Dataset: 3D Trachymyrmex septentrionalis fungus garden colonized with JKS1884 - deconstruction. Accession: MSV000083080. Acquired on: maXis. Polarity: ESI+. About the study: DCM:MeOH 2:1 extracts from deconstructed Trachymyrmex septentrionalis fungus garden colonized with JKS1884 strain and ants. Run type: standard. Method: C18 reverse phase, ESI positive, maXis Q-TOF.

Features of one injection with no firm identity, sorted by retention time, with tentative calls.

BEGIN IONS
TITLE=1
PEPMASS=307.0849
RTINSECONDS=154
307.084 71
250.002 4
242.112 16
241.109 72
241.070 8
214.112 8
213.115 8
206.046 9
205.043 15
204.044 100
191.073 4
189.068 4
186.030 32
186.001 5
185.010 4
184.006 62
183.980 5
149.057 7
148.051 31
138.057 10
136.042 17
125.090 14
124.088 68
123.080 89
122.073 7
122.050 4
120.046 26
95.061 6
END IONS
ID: Peaks explained: 204.044 C6H10N3O3S+, 123.080 C8H11O+. [M+H]+ of C13H14N4O3S, probably Cc1cc(C)nc(NS(=O)(=O)c2ccc(NC=O)cc2)n1.
Chance of each structure for C13H14N4O3S [M+H]+: Cc1cc(C)nc(NS(=O)(=O)c2ccc(NC=O)cc2)n1, p=0.71; none of these, p=0.29

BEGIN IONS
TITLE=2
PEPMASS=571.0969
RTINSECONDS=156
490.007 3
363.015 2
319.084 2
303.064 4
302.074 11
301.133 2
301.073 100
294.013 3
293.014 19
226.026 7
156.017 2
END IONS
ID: Candidate ion formulas, none certain: C29H19N2O11+ (92% of fragment height).

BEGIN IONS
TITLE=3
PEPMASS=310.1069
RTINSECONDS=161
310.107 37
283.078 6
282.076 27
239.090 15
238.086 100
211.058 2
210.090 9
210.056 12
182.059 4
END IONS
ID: Peaks explained: 282.076 C16H12NO4+, 238.086 C15H12NO2+, 210.056 C13H8NO2+, 182.059 C12H8NO+. Best ion formula, uncertain: C18H16NO4+.

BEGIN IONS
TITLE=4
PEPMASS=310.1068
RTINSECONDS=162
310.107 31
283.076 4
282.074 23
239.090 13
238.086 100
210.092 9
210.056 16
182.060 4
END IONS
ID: Assigned ions: 238.086 C15H12NO2+, 210.092 C14H12NO+, 210.056 C13H8NO2+. Best ion formula, uncertain: C18H16NO4+.

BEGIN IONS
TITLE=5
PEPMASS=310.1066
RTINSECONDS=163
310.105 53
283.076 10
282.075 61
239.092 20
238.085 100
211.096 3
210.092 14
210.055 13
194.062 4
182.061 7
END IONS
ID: Candidate ion formulas, none certain: C10H20N3O6S+ (87% of fragment height).

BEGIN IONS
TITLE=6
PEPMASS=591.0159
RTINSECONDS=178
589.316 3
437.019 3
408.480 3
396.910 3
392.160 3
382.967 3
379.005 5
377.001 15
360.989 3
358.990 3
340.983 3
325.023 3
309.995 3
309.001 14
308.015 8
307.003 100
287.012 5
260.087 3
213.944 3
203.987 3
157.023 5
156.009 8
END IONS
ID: The ion is C20H18Cl2N8NaO4S2+. A better scan would help confirm this.

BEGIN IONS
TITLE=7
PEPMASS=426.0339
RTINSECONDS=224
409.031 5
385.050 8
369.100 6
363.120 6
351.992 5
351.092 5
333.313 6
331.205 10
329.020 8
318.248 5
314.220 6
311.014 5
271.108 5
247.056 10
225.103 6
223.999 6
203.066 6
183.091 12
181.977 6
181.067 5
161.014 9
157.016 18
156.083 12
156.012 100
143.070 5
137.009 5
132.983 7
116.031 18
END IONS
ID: Ion C15H16N5O4S3+, likely [M+H]+ of C15H15N5O4S3; structure open. Likely class: Benzene and substituted derivatives. A better scan would help confirm this.
Chance of each structure for C15H15N5O4S3 [M+H]+: Cc1nnc(NS(=O)(=O)c2ccc(NS(=O)(=O)c3ccc(N)cc3)cc2)s1 (in silico), p=0.20; none of these, p=0.80

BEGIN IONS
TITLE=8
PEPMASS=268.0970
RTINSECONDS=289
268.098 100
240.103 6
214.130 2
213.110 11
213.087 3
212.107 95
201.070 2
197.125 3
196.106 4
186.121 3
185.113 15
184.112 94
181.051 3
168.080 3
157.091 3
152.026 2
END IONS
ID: The ion is C16H14NO3+. Likely class: Coumarins and derivatives. A better scan would help confirm this.
Chance of each structure for C16H15NO4 [M+H-H2O]+: Coumarin 343, O=C(O)c1cc2cc3c4c(c2oc1=O)CCCN4CCC3, p=0.30; none of these, p=0.70

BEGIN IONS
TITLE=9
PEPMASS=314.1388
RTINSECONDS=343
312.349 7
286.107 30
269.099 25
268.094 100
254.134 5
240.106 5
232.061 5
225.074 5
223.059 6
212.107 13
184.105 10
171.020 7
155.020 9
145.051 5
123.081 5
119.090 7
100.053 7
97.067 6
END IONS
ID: The ion is C18H20NO4+. A better scan would help confirm this.

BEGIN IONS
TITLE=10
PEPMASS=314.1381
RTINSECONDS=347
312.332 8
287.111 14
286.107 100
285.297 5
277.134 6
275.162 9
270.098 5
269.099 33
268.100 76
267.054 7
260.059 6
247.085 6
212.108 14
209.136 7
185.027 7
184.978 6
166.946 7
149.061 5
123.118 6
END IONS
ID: The ion is C18H20NO4+. A better scan would help confirm this. Much of the strong signal is not assigned to this ion.

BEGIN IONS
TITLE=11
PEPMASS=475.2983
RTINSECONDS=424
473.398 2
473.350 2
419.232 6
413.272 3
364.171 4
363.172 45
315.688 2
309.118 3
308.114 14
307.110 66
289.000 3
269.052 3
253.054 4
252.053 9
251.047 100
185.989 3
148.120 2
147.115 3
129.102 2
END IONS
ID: Assigned ions: 363.172 C20H28O4P+, 307.110 C16H20O4P+, 251.047 C12H12O4P+. Ion C28H44O4P+, likely [M+H]+ of C28H43O4P; structure open. Likely class: Organic phosphoric acids and derivatives.
Chance of each structure for C28H43O4P [M+H]+: bis(2,4-ditert-butylphenyl) hydrogen phosphate, CC(C)(C)c1ccc(OP(=O)(O)Oc2ccc(C(C)(C)C)cc2C(C)(C)C)c(C(C)(C)C)c1, p=0.30; bis(2,6-ditert-butylphenyl) hydrogen phosphate, CC(C)(C)c1cccc(C(C)(C)C)c1OP(=O)(O)Oc1c(C(C)(C)C)cccc1C(C)(C)C, p=0.07; CC(C)(C)CC(C)(C)c1ccc(OP(=O)(O)Oc2ccc(C(C)(C)CC(C)(C)C)cc2)cc1, p=0.04; bis(3,5-ditert-butylphenyl) hydrogen phosphate, CC(C)(C)c1cc(OP(=O)(O)Oc2cc(C(C)(C)C)cc(C(C)(C)C)c2)cc(C(C)(C)C)c1, p=0.03; none of these, p=0.56

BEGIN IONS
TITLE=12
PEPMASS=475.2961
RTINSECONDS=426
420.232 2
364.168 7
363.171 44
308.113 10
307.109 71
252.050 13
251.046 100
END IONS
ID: Fragments: 363.171 C20H28O4P+, 307.109 C16H20O4P+, 251.046 C12H12O4P+. Ion C28H44O4P+, likely [M+H]+ of C28H43O4P; structure open. Likely class: Organic phosphoric acids and derivatives.
Chance of each structure for C28H43O4P [M+H]+: bis(2,4-ditert-butylphenyl) hydrogen phosphate, CC(C)(C)c1ccc(OP(=O)(O)Oc2ccc(C(C)(C)C)cc2C(C)(C)C)c(C(C)(C)C)c1, p=0.30; bis(2,6-ditert-butylphenyl) hydrogen phosphate, CC(C)(C)c1cccc(C(C)(C)C)c1OP(=O)(O)Oc1c(C(C)(C)C)cccc1C(C)(C)C, p=0.07; CC(C)(C)CC(C)(C)c1ccc(OP(=O)(O)Oc2ccc(C(C)(C)CC(C)(C)C)cc2)cc1, p=0.04; bis(3,5-ditert-butylphenyl) hydrogen phosphate, CC(C)(C)c1cc(OP(=O)(O)Oc2cc(C(C)(C)C)cc(C(C)(C)C)c2)cc(C(C)(C)C)c1, p=0.03; none of these, p=0.56

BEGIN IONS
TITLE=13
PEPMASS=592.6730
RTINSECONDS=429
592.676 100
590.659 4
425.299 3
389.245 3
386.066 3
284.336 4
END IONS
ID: Best ion formula, uncertain: C41H86N+. A better scan would help confirm this.

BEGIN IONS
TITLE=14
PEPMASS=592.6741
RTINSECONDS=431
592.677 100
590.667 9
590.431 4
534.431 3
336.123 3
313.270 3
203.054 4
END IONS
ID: Best ion formula, uncertain: C41H86N+. A better scan would help confirm this.

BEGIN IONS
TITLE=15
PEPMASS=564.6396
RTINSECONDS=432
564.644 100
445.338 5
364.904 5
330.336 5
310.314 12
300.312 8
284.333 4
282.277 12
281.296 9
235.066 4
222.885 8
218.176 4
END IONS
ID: Best ion formula, uncertain: C39H82N+. A better scan would help confirm this.
